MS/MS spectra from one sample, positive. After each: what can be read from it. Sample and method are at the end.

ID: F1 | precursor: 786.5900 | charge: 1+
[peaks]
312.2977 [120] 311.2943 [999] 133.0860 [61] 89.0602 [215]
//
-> By mass alone: 133.0860 C6H13O3+, 89.0602 C4H9O2+. Often a marker: 89.0602 (polyethylene glycol unit); isomers are possible. Observed at 496 s.

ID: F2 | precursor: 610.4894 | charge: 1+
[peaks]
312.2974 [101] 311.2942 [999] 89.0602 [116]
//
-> By mass alone: 89.0602 C4H9O2+. Observed at 506 s.

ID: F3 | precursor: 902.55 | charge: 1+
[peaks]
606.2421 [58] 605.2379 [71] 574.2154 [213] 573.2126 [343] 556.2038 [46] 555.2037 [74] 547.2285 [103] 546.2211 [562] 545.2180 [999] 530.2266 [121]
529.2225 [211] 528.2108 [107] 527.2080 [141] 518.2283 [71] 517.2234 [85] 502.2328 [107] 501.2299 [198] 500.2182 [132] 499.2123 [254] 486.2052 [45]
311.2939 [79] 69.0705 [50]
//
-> Ion C55H73N4O7+, likely [M+H]+ of C55H72N4O7; structure open. The selected precursor is its M+1 isotope peak. Observed at 507 s.

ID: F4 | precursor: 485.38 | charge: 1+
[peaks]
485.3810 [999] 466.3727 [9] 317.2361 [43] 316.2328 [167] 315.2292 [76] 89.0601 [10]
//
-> Tentative composition C32H51O3+. The selected precursor is its M+2 isotope peak. Observed at 508 s.

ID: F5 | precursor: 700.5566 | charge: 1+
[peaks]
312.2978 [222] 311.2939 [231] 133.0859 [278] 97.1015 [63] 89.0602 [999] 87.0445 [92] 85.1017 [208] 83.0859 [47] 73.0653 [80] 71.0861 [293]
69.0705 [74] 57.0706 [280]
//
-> By mass alone: 133.0859 C6H13O3+, 97.1015 C7H13+, 89.0602 C4H9O2+, 87.0445 C4H7O2+, 85.1017 C6H13+, 73.0653 C4H9O+, 71.0861 C5H11+, 69.0705 C5H9+. Often a marker: 133.0859 (polyethylene glycol unit), 89.0602 (polyethylene glycol unit); isomers are possible. Observed at 512 s.

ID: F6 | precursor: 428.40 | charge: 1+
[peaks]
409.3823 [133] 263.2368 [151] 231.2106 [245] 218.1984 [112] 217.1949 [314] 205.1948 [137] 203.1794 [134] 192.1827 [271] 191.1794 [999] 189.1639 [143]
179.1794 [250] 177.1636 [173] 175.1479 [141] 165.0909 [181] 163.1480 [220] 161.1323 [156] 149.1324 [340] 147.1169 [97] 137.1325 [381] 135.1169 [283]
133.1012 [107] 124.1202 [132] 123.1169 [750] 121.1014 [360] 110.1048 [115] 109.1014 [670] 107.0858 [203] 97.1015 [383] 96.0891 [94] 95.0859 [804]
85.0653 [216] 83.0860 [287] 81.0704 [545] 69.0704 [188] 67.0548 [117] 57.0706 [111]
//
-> By mass alone: 163.1480 C12H19+, 149.1324 C11H17+, 147.1169 C11H15+, 137.1325 C10H17+, 135.1169 C10H15+, 133.1012 C10H13+, 123.1169 C9H15+, 121.1014 C9H13+, 109.1014 C8H13+, 107.0858 C8H11+, 97.1015 C7H13+, 95.0859 C7H11+, 85.0653 C5H9O+, 83.0860 C6H11+, 81.0704 C6H9+, 69.0704 C5H9+, 67.0548 C5H7+. Observed at 512 s.

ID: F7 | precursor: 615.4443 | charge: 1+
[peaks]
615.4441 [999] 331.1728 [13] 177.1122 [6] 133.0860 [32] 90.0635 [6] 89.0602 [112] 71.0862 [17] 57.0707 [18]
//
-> By mass alone: 133.0860 C6H13O3+, 89.0602 C4H9O2+. Often a marker: 133.0860 (polyethylene glycol unit), 89.0602 (polyethylene glycol unit); isomers are possible. Observed at 512 s.

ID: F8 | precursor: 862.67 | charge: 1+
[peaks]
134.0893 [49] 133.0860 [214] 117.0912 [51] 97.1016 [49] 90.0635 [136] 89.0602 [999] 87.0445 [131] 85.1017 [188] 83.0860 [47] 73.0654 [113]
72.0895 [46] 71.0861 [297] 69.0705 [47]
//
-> By mass alone: 133.0860 C6H13O3+, 117.0912 C6H13O2+, 89.0602 C4H9O2+, 87.0445 C4H7O2+, 85.1017 C6H13+, 73.0654 C4H9O+, 71.0861 C5H11+. Often a marker: 133.0860 (polyethylene glycol unit), 89.0602 (polyethylene glycol unit); isomers are possible. Observed at 516 s.

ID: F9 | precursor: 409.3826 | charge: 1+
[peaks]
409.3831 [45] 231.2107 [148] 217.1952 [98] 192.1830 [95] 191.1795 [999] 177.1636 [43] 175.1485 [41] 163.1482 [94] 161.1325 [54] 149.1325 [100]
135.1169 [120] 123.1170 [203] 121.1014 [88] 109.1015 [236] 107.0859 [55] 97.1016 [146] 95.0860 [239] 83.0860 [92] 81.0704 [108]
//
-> By mass alone: 163.1482 C12H19+, 161.1325 C12H17+, 149.1325 C11H17+, 135.1169 C10H15+, 123.1170 C9H15+, 121.1014 C9H13+, 109.1015 C8H13+, 107.0859 C8H11+, 97.1016 C7H13+, 95.0860 C7H11+, 83.0860 C6H11+, 81.0704 C6H9+. Observed at 518 s.

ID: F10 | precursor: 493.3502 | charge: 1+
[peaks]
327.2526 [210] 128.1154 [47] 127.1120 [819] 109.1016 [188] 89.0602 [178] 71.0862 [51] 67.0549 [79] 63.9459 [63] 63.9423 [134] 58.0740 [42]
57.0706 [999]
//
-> By mass alone: 127.1120 C8H15O+, 109.1016 C8H13+, 89.0602 C4H9O2+. Often a marker: 89.0602 (polyethylene glycol unit); isomers are possible. Observed at 520 s.

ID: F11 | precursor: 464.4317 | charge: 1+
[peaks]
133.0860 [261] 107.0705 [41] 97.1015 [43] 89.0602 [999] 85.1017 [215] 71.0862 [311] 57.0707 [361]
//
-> By mass alone: 133.0860 C6H13O3+, 89.0602 C4H9O2+, 85.1017 C6H13+. Often a marker: 133.0860 (polyethylene glycol unit), 89.0602 (polyethylene glycol unit); isomers are possible. Observed at 522 s.

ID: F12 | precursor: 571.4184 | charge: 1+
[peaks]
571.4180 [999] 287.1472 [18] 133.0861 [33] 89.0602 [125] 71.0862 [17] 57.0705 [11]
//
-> By mass alone: 133.0861 C6H13O3+, 89.0602 C4H9O2+. Often a marker: 133.0861 (polyethylene glycol unit), 89.0602 (polyethylene glycol unit); isomers are possible. Observed at 524 s.

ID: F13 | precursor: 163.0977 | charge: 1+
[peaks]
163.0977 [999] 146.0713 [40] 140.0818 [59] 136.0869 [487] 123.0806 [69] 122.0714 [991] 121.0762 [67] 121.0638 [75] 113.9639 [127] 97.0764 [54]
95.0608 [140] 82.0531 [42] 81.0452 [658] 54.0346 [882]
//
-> By mass alone: 136.0869 C7H10N3+, 123.0806 C8H11O+, 122.0714 C6H8N3+, 121.0762 C7H9N2+, 97.0764 C5H9N2+, 95.0608 C5H7N2+, 81.0452 C4H5N2+. Observed at 529 s.

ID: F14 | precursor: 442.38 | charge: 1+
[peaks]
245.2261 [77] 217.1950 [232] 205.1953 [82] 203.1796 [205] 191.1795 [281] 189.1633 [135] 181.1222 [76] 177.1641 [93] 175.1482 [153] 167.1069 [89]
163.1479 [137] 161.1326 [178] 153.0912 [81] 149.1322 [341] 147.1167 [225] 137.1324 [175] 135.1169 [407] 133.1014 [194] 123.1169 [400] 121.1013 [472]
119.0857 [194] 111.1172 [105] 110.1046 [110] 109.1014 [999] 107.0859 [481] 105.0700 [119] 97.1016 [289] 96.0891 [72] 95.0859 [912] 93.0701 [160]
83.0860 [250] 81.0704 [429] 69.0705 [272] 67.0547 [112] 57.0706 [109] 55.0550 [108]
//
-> By mass alone: 167.1069 C10H15O2+, 161.1326 C12H17+, 147.1167 C11H15+, 137.1324 C10H17+, 135.1169 C10H15+, 133.1014 C10H13+, 123.1169 C9H15+, 121.1013 C9H13+, 119.0857 C9H11+, 111.1172 C8H15+, 109.1014 C8H13+, 107.0859 C8H11+, 105.0700 C8H9+, 97.1016 C7H13+, 95.0859 C7H11+, 93.0701 C7H9+, 83.0860 C6H11+, 81.0704 C6H9+, 69.0705 C5H9+, 67.0547 C5H7+. Observed at 532 s.

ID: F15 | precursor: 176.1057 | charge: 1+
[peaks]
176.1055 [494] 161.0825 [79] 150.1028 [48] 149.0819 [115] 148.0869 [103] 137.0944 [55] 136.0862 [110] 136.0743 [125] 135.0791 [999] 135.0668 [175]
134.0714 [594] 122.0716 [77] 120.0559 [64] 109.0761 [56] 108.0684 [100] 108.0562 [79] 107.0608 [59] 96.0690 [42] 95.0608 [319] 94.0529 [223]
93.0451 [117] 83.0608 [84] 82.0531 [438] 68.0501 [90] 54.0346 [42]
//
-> By mass alone: 161.0825 C8H9N4+, 148.0869 C8H10N3+, 135.0668 C6H7N4+, 134.0714 C7H8N3+, 122.0716 C6H8N3+, 120.0559 C6H6N3+, 109.0761 C6H9N2+, 108.0562 C5H6N3+, 107.0608 C6H7N2+, 68.0501 C4H6N+. Observed at 537 s.

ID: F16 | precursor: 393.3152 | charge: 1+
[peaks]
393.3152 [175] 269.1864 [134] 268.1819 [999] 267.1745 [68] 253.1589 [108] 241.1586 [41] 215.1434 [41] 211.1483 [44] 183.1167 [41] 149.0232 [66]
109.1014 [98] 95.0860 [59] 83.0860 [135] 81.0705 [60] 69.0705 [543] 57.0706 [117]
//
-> By mass alone: 149.0232 C8H5O3+, 109.1014 C8H13+, 95.0860 C7H11+, 83.0860 C6H11+, 81.0705 C6H9+, 69.0705 C5H9+. Observed at 537 s.

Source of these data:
Species: Euphorbiaceae
Acquired on: Q-Exactive Plus
Preparation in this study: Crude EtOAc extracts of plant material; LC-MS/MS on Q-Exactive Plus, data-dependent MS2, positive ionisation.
Material: plant crude extract
Extract: ethyl acetate
Setting: New Caledonia
Method: Q-Exactive Plus, ddMS2, positive mode
Title: New Caledonian Euphorbiaceae part2
